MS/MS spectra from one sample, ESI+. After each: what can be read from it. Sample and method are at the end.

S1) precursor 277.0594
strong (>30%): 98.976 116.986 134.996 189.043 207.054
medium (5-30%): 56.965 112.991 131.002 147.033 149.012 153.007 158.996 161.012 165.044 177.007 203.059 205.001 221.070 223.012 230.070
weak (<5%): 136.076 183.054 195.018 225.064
Reads as calcium adduct ion (CaC9H17O7+). Observed at 0.3 min.

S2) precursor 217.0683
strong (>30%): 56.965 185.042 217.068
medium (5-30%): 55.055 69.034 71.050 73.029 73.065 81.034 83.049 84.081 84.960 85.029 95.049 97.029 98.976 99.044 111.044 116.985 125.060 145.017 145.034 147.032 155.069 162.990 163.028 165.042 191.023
Precursor loses CH4O to 185.042. Low-mass fragments fit 81.034 C5H5O+, 73.065 C4H9O+, 73.029 C3H5O2+, 71.050 C4H7O+, 55.055 C4H7+. Observed at 0.3 min.

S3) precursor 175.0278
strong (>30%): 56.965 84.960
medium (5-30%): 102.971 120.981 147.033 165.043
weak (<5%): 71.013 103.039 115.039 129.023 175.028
Reads as calcium adduct ion (CaC5H11O4+). Observed at 0.3 min.

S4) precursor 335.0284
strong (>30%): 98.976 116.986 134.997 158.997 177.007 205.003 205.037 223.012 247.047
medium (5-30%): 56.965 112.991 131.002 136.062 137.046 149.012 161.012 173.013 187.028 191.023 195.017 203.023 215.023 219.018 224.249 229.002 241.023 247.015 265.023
Reads as calcium adduct ion (CaC11H14NO7Na+). Observed at 0.3 min.

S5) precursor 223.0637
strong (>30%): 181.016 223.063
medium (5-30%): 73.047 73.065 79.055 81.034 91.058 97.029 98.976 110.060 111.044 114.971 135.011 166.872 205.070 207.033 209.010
Precursor loses C3H6 to 181.016. Low-mass fragments fit 110.060 C6H8NO+, 81.034 C5H5O+, 79.055 C6H7+, 73.065 C4H9O+. Observed at 0.3 min.

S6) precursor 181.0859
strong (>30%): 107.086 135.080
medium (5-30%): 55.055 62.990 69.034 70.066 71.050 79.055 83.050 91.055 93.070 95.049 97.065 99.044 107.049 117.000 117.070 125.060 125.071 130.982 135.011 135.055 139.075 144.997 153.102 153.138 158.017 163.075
Precursor loses H2O to 163.075, C2H2O to 139.075, CH2O2 to 135.080, C2H2O3 to 107.086. Low-mass fragments fit 135.080 C9H11O+, 125.071 C6H9N2O+, 125.060 C7H9O2+, 117.070 C9H9+, 107.086 C8H11+, 107.049 C7H7O+, 99.044 C5H7O2+, 97.065 C6H9O+, 95.049 C6H7O+, 93.070 C7H9+, 91.055 C7H7+, 83.050 C5H7O+, 79.055 C6H7+, 71.050 C4H7O+, 70.066 C4H8N+, 69.034 C4H5O+, 55.055 C4H7+. Observed at 0.3 min.

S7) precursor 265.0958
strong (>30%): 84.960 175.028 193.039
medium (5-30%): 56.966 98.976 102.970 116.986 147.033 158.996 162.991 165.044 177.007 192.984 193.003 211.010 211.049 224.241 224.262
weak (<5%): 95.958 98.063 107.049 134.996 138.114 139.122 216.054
Reads as calcium adduct ion (CaC9H21O6+). Observed at 0.3 min.

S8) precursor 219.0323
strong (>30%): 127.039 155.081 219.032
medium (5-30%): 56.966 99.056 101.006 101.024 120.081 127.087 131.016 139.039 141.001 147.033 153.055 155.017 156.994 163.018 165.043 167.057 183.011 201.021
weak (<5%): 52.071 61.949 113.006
Ion formula probably C8H11O5S+. This scan alone may not settle the call. Observed at 0.3 min.

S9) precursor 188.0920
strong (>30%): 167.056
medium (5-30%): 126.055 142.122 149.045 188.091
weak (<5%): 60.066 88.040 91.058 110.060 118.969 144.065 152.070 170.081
Reads as siloxane background ion. Observed at 0.4 min.

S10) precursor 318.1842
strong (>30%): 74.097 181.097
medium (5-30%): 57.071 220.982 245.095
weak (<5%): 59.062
Ranked ion formulas (unconfirmed): C14H28N3O3S+ (80% of fragment height). Top candidate: [M+H]+ of C14H27N3O3S. If C14H28N3O3S+: assigned ions: 245.095 C10H17N2O3S+, 181.097 C9H13N2O2+, 74.097 C4H12N+, 57.071 C4H9+. Observed at 0.4 min.

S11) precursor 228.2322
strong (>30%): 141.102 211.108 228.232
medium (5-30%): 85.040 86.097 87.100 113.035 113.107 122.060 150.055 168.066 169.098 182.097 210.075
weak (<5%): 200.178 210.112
Ion formula probably C14H30NO+. This scan alone may not settle the call. Observed at 0.4 min.

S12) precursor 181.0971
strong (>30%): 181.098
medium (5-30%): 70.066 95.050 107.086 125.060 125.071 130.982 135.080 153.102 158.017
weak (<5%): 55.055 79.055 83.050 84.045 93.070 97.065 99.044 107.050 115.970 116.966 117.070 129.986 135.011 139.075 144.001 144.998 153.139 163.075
The ion is C9H13N2O2+. Observed at 0.4 min.
Assigned peaks: 181.098 C9H13N2O2+ precursor; 153.102 C8H13N2O+ (CO lost); 139.075 C8H11O2+ (CH2N2 lost); 125.071 C6H9N2O+ (C3H4O lost); 125.060 C7H9O2+ (C2H4N2 lost); 107.086 C8H11+ (CH2N2O2 lost); 107.050 C7H7O+ (C2H6N2O lost); 99.044 C5H7O2+ (C4H6N2 lost); 97.065 C6H9O+ (C3H4N2O lost); 95.050 C6H7O+ (C3H6N2O lost); 93.070 C7H9+ (C2H4N2O2 lost); 84.045 C4H6NO+ (C5H7NO lost); 83.050 C5H7O+ (C4H6N2O lost); 79.055 C6H7+ (C3H6N2O2 lost); 70.066 C4H8N+ (C5H5NO2 lost); 55.055 C4H7+ (C5H6N2O2 lost)

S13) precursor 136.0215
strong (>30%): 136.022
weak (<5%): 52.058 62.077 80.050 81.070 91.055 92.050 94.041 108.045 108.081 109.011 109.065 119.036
Ion formula probably C7H6NS+. Observed at 0.4 min.

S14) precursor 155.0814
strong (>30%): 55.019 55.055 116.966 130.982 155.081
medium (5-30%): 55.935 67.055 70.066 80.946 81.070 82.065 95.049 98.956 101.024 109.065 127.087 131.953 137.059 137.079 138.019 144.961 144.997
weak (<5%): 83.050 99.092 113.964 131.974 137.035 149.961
Ion C7H11N2O2+, likely [M+H]+ of C7H10N2O2; structure open. Observed at 0.4 min.

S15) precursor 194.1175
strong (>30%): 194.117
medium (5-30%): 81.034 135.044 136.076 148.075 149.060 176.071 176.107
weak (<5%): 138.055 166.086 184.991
Ion C11H16NO2+, likely [M+H]+ of C11H15NO2; structure open. Observed at 0.4 min.
Candidates for C11H15NO2 [M+H]+, with the chance of each: Butyl 4-aminobenzoate, CCCCOC(=O)c1ccc(N)cc1: 0.06; 4-(Butylamino)benzoic acid, CCCCNc1ccc(C(=O)O)cc1: 0.04; not listed: 0.90
Assigned peaks: 194.117 C11H16NO2+ precursor; 176.107 C11H14NO+ (H2O lost); 166.086 C9H12NO2+ (C2H4 lost); 149.060 C9H9O2+ (C2H7N lost); 148.075 C9H10NO+ (C2H6O lost); 138.055 C7H8NO2+ (C4H8 lost); 136.076 C8H10NO+ (C3H6O lost); 135.044 C8H7O2+ (C3H9N lost); 81.034 C5H5O+ (C6H11NO lost)

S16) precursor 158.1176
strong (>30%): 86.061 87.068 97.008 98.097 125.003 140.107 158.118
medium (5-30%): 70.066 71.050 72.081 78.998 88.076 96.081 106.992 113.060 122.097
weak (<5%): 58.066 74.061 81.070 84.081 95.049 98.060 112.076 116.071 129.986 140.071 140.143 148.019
Ion C8H16NO2+, likely [M+H]+ of C8H15NO2; structure open. Observed at 0.4 min.
Assigned peaks: 158.118 C8H16NO2+ precursor; 140.107 C8H14NO+ (H2O lost); 122.097 C8H12N+ (2 H2O lost); 113.060 C6H9O2+ (C2H7N lost); 98.097 C6H12N+ (C2H4O2 lost); 96.081 C6H10N+ (C2H6O2 lost); 88.076 C4H10NO+ (C4H6O lost); 86.061 C4H8NO+ (C4H8O lost); 72.081 C4H10N+ (C4H6O2 lost); 71.050 C4H7O+ (C4H9NO lost); 70.066 C4H8N+ (C4H8O2 lost)

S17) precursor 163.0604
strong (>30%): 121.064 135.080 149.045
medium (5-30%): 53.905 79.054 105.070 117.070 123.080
Reads as siloxane background ion. Observed at 0.4 min.

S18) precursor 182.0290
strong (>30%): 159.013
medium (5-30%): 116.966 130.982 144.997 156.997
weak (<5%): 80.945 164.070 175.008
Reads as inorganic or metal-containing ion. This scan alone may not settle the call. Observed at 0.5 min.

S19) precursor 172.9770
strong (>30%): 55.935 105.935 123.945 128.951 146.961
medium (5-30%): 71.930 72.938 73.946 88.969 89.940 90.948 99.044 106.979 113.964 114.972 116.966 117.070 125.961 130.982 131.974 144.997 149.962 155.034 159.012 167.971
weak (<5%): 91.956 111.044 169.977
Reads as inorganic or metal-containing ion. Observed at 0.5 min.

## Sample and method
Listed for the study as a whole: Botrytis cinerea, Bacillus subtilis
Mass spectrometer: Q Exactive HF
Method: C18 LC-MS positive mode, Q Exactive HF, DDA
Project: Botrytis-Bacillus - Interaction
